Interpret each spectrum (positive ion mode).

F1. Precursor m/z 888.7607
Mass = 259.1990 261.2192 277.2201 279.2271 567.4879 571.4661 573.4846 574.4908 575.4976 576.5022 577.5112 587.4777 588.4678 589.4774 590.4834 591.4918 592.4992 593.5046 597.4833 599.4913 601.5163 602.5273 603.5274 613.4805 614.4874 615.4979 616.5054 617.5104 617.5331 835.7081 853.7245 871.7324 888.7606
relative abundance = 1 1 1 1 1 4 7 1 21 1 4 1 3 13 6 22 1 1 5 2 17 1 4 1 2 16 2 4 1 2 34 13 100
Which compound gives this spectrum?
Neutral losses: H2O + NH3 to 853.7245. Composition C55H102NO7+; not identified further. This scan alone may not settle the call. Eluted at 9.1 min.

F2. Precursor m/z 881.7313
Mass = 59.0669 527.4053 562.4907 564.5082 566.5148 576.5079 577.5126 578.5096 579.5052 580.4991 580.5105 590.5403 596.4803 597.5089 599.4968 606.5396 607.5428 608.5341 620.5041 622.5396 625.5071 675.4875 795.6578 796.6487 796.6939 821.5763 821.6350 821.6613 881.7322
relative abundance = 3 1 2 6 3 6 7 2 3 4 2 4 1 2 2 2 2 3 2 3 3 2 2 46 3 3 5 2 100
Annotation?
Best ion formula, uncertain: C55H97N2O6+. Another ion of the same compound would help confirm this. Eluted at 9.6 min.

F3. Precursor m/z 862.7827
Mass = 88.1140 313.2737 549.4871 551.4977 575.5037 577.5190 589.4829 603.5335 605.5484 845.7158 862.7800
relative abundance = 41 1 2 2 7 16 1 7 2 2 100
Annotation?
Composition C54H104NO6+; not identified further. Eluted at 9.8 min.

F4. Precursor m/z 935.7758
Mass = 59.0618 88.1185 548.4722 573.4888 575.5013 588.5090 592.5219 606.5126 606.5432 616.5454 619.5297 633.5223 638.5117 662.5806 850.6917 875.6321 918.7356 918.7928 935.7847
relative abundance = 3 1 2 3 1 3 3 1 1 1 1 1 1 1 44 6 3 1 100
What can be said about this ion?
Best ion formula, uncertain: C59H103N2O6+. Another ion of the same compound would help confirm this. Confidence 0.64. Eluted at 9.9 min.

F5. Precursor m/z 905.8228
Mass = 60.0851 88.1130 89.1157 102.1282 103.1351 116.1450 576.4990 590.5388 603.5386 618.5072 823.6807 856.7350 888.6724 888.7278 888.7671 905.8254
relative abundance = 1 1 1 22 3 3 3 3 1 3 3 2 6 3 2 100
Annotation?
Best ion formula, uncertain: C56H109N2O6+. Another ion of the same compound would help confirm this. Confidence 0.66. Eluted at 9.9 min.

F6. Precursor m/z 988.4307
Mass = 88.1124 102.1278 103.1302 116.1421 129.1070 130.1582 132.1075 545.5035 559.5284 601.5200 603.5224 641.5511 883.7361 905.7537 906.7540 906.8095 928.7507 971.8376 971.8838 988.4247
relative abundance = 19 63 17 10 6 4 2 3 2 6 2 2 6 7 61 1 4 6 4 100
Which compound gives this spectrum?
Fragments with one fitting formula: 130.1582 C8H20N+, 102.1278 C6H16N+, 88.1124 C5H14N+. No confident formula. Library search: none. Eluted at 10.5 min.

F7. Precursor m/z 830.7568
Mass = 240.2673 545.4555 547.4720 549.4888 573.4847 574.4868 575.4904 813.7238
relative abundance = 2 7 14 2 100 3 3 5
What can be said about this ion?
C53H100NO5+; most likely C53H96O5 as [M+NH4]+. No structure assigned. Confidence 0.84. Eluted at 10.5 min.

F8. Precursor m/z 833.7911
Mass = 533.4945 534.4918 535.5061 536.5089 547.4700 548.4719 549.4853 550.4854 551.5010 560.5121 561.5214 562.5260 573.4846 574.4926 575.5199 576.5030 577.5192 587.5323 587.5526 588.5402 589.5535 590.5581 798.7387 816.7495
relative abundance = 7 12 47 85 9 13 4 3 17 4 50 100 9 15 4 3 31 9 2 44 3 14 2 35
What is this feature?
Best ion formula, uncertain: C54H105O5+. Eluted at 10.5 min.

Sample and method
Source: Homo sapiens
Treatment: one hour after acute exercise
Material: subcutaneous adipose tissue
Method: QTOF positive mode
Dataset: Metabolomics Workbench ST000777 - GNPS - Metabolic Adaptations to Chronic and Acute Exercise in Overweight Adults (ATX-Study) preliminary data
